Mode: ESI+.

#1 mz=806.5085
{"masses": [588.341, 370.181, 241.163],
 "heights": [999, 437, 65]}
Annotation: Likely formula C48H69N3O6 ([M+Na]+, ion C48H69N3NaO6+). Class: Benzene and substituted derivatives. This scan alone may not settle the call. Confidence 0.75. tR 14.2 min.
Candidates for C48H69N3O6 [M+Na]+, with the chance of each: Irganox 3114, CC(C)(C)c1cc(Cn2c(=O)n(Cc3cc(C(C)(C)C)c(O)c(C(C)(C)C)c3)c(=O)n(Cc3cc(C(C)(C)C)c(O)c(C(C)(C)C)c3)c2=O)cc(C(C)(C)C)c1O, p=30%; none of these, p=70%
Peak formulas, by exact mass: 588.341: C33H47N3NaO5+; 370.181: C25H24NO2+

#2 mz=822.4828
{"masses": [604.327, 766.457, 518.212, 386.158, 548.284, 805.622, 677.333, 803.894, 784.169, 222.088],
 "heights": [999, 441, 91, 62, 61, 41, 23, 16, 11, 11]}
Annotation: Ion formula probably C48H69KN3O6+. This ion alone may not settle the call. Confidence 0.66. tR 14.3 min.
Peak formulas, by exact mass: 766.457: C45H65KN3O5+ (loss of C3H4O); 604.327: C34H49KN2O5+•

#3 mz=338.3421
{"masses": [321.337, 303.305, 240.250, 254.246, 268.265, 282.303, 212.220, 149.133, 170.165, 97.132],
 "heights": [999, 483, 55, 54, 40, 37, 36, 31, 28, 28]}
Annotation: Ion formula C22H44NO+; adduct and structure open. This scan alone may not settle the call. tR 14.4 min.

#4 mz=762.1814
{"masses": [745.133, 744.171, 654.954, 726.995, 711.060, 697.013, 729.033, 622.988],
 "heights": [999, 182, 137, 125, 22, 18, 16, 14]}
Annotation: Reads as siloxane background ion. This scan alone may not settle the call. Confidence 0.93. tR 14.6 min.

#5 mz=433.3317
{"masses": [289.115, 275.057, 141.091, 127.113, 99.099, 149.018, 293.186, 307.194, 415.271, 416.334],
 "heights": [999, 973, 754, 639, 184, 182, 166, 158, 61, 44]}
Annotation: Ion formula probably C27H45O4+. This scan alone may not settle the call. Some main peaks are unassigned, so the spectrum may be mixed. tR 14.7 min.

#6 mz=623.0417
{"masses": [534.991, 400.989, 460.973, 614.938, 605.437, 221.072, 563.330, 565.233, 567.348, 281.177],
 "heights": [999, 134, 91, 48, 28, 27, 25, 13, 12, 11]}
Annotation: Tentative formulas, best first: C23H21NaO17P+, score 0.49. tR 14.7 min.

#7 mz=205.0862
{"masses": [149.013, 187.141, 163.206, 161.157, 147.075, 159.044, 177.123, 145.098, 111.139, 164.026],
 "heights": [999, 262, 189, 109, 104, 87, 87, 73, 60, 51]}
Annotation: Ion formula probably C12H13O3+. This scan alone may not settle the call. Some main peaks are unassigned, so the spectrum may be mixed. tR 14.8 min.

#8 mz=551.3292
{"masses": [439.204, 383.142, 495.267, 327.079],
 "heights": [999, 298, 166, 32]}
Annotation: Tentatively bis(2,4-ditert-butylphenyl) phenyl phosphate, CC(C)(C)c1ccc(OP(=O)(Oc2ccccc2)Oc2ccc(C(C)(C)C)cc2C(C)(C)C)c(C(C)(C)C)c1 (C34H47O4P, [M+H]+). Class: Organic phosphoric acids and derivatives. Confidence 0.55. tR 14.9 min.
Candidates for C34H47O4P [M+H]+, with the chance of each: bis(2,4-ditert-butylphenyl) phenyl phosphate, CC(C)(C)c1ccc(OP(=O)(Oc2ccccc2)Oc2ccc(C(C)(C)C)cc2C(C)(C)C)c(C(C)(C)C)c1, p=55%; none of these, p=45%
Peak formulas, by exact mass: 495.267: C30H40O4P+ (loss of C4H8); 439.204: C26H32O4P+; 383.142: C22H24O4P+

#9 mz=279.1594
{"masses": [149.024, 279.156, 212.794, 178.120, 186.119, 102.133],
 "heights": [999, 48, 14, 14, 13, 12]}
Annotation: Likely formula C16H22O4 ([M+H]+, ion C16H23O4+). Class: Benzene and substituted derivatives. Confidence 0.84. tR 15.1 min.
Candidates for C16H22O4 [M+H]+, with the chance of each: Dibutyl phthalate, CCCCOC(=O)c1ccccc1C(=O)OCCCC, p=34%; Diisobutyl phthalate, CC(C)COC(=O)c1ccccc1C(=O)OCC(C)C, p=5%; Octyl hydrogen phthalate, CCCCCCCCOC(=O)c1ccccc1C(=O)O, p=5%; none of these, p=56%
Peak formulas, by exact mass: 279.156: C16H23O4+ (precursor); 149.024: C8H5O3+

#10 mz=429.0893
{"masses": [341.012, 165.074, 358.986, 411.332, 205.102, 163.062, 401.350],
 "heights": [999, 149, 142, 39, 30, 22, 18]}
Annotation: Reads as siloxane background ion. This scan alone may not settle the call. Confidence 0.86. tR 15.1 min.

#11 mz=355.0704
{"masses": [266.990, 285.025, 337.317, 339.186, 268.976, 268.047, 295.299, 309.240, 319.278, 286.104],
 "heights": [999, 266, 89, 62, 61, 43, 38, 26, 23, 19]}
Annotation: Reads as siloxane background ion. This scan alone may not settle the call. Confidence 0.93. tR 15.1 min.

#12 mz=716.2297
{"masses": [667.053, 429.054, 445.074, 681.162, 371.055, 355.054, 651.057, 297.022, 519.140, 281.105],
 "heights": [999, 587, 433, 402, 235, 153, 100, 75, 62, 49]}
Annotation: Reads as siloxane background ion. This scan alone may not settle the call. Confidence 0.93. tR 15.2 min.

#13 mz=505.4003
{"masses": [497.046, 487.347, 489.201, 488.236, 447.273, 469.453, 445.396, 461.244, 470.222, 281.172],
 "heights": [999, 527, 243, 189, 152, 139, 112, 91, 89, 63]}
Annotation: Ion formula probably C30H53N2O4+. This scan alone may not settle the call. Some main peaks are unassigned, so the spectrum may be mixed. tR 15.2 min.

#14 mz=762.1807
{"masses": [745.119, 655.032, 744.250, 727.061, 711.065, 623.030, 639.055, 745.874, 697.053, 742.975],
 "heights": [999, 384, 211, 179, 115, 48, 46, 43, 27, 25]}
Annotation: Reads as siloxane background ion. This scan alone may not settle the call. Confidence 0.90. tR 15.3 min.

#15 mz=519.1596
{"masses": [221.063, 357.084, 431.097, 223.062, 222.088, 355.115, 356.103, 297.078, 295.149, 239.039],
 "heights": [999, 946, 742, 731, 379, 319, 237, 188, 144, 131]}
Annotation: Reads as siloxane background ion. This scan alone may not settle the call. Confidence 0.93. tR 15.5 min.

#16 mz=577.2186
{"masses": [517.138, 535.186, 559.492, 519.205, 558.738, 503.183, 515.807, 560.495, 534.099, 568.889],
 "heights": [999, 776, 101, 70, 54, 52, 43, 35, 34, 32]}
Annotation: Reads as siloxane background ion. This scan alone may not settle the call. Confidence 0.81. tR 15.5 min.

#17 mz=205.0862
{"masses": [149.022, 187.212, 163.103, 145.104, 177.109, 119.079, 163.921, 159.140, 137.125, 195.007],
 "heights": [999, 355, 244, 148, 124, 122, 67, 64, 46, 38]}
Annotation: Ion formula probably C12H13O3+. This scan alone may not settle the call. tR 15.5 min.

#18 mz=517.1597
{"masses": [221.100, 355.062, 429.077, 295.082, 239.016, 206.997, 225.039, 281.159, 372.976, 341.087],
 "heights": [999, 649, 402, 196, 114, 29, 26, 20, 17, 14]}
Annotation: Reads as siloxane background ion. This scan alone may not settle the call. Confidence 0.93. tR 15.5 min.

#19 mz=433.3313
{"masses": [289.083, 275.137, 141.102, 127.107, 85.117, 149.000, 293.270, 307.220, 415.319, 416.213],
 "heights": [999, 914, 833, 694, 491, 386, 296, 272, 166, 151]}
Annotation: Ion formula probably C27H45O4+. Some main peaks are unassigned, so the spectrum may be mixed. tR 15.5 min.

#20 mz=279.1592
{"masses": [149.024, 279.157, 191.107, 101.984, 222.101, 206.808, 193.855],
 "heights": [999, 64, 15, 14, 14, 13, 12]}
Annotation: Likely formula C16H22O4 ([M+H]+, ion C16H23O4+). Class: Benzene and substituted derivatives. Confidence 1.00. tR 15.6 min.
Candidates for C16H22O4 [M+H]+, with the chance of each: Dibutyl phthalate, CCCCOC(=O)c1ccccc1C(=O)OCCCC, p=30%; Diisobutyl phthalate, CC(C)COC(=O)c1ccccc1C(=O)OCC(C)C, p=17%; none of these, p=53%
Peak formulas, by exact mass: 279.157: C16H23O4+ (precursor); 149.024: C8H5O3+

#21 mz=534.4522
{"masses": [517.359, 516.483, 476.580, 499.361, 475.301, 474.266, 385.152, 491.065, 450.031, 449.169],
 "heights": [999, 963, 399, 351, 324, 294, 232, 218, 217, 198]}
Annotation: Ion formula probably C33H60NO4+. This scan alone may not settle the call. Some main peaks are unassigned, so the spectrum may be mixed. tR 15.6 min.

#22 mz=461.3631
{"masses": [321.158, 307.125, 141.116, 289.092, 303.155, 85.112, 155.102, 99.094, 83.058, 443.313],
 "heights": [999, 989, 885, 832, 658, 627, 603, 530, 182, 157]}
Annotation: Ion formula C29H49O4+; adduct and structure open. This scan alone may not settle the call. Some main peaks are unassigned, so the spectrum may be mixed. tR 15.6 min.

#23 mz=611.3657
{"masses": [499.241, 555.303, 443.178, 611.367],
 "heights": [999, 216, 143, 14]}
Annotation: Ion formula probably C40H52O3P+. Confidence 0.66. tR 15.6 min.
Candidates for C40H51O3P [M+H]+, with the chance of each: CC(C)(C)c1ccc(OP(Oc2ccc(-c3ccccc3)cc2)Oc2ccc(C(C)(C)C)cc2C(C)(C)C)c(C(C)(C)C)c1 (in silico), p=10%; none of these, p=90%
Peak formulas, by exact mass: 611.367: C40H52O3P+ (precursor); 555.303: C36H44O3P+ (loss of C4H8); 499.241: C32H36O3P+; 443.178: C28H28O3P+

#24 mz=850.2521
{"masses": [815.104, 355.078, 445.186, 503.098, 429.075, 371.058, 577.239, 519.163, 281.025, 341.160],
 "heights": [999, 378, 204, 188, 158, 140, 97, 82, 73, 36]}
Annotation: Reads as siloxane background ion. This scan alone may not settle the call. Confidence 0.93. tR 15.7 min.

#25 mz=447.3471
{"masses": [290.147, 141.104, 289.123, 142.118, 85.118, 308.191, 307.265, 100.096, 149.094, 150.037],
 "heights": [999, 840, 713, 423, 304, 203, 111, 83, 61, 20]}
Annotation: Ion formula probably C28H47O4+. Some main peaks are unassigned, so the spectrum may be mixed. tR 15.7 min.

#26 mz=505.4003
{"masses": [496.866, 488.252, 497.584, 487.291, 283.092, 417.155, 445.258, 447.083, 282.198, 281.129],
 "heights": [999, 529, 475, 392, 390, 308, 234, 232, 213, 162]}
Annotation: Ion formula probably C30H53N2O4+. This scan alone may not settle the call. Some main peaks are unassigned, so the spectrum may be mixed. tR 15.7 min.

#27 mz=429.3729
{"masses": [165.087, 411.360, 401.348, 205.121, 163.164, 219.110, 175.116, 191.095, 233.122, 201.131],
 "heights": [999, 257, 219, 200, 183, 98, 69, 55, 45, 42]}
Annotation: Ion formula probably C29H49O2+. Some main peaks are unassigned, so the spectrum may be mixed. tR 15.7 min.

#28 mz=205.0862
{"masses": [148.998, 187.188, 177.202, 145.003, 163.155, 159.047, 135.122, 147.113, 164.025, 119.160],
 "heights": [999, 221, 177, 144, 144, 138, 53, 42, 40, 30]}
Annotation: Ion formula C12H13O3+; adduct and structure open. This scan alone may not settle the call. Some main peaks are unassigned, so the spectrum may be mixed. tR 16.0 min.

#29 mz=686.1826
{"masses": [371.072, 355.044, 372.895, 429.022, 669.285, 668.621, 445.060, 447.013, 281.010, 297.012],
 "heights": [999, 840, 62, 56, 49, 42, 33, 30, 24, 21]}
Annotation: Reads as siloxane background ion. This scan alone may not settle the call. Confidence 0.93. tR 16.0 min.

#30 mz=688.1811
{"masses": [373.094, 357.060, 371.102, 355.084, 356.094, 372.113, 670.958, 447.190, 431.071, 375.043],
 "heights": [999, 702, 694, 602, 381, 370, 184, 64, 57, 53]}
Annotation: Reads as siloxane background ion. This scan alone may not settle the call. Confidence 0.93. tR 16.0 min.

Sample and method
Organism or sample type: Homo sapiens
Mass spectrometer: LTQ Velos ETD
Sample metadata: clinical group: reference population (no known metabolic disease); material: cerebrospinal fluid; method: lipidomics LC-MS/MS positive mode
Study: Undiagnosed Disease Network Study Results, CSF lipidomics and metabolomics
